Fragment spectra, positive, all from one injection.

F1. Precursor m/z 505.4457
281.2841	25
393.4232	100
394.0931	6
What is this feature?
Ranked ion formulas (unconfirmed): C30H57N4O2+ 0.17. It comes off at 29.6 min.

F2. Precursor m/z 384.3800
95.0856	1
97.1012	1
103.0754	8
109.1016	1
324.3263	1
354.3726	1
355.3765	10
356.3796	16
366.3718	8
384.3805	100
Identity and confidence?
Best ion formula, uncertain: C24H50NO2+. It comes off at 29.7 min.

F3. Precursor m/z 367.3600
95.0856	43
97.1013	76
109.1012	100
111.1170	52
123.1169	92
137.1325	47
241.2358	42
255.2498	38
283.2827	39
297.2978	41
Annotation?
Fragments with one fitting formula: 137.1325 C10H17+, 123.1169 C9H15+, 111.1170 C8H15+, 109.1012 C8H13+, 97.1013 C7H13+. It comes off at 29.7 min.

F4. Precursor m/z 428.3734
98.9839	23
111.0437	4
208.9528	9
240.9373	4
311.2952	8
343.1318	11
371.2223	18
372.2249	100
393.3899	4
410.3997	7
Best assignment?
Best ion formula, uncertain: C25H50NO4+. This scan alone may not settle the call. It comes off at 29.8 min.

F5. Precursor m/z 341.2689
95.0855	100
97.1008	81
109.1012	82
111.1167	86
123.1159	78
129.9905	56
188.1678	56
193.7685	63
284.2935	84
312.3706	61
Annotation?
Best ion formula, uncertain: C20H37O4+. It comes off at 29.8 min.

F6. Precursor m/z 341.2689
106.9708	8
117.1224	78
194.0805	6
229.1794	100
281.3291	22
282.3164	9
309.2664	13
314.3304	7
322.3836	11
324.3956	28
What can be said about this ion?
Best ion formula, uncertain: C20H37O4+. This scan alone may not settle the call. It comes off at 29.8 min.

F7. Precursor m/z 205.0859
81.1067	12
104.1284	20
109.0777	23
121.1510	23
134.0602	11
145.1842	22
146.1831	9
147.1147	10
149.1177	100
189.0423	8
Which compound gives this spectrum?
Ion formula C12H13O3+; adduct and structure open. This scan alone may not settle the call. Much of the strong signal is not assigned to this ion. It comes off at 29.9 min.

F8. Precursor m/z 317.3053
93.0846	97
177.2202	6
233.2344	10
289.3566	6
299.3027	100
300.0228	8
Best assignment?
Ion formula C19H41O3+; adduct and structure open. This scan alone may not settle the call. Much of the strong signal is not assigned to this ion. It comes off at 29.9 min.

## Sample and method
Organism or sample type: Homo sapiens
Acquired on: LTQ Orbitrap Velos
Study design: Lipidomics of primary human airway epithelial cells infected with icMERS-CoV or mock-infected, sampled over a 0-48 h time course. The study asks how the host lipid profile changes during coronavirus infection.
Sample: time: 24 h; material: primary human airway epithelial cells; method: lipidomics LC-MS/MS positive mode, HSS T3 column, LTQ Orbitrap Velos; treatment: mock infection
Title: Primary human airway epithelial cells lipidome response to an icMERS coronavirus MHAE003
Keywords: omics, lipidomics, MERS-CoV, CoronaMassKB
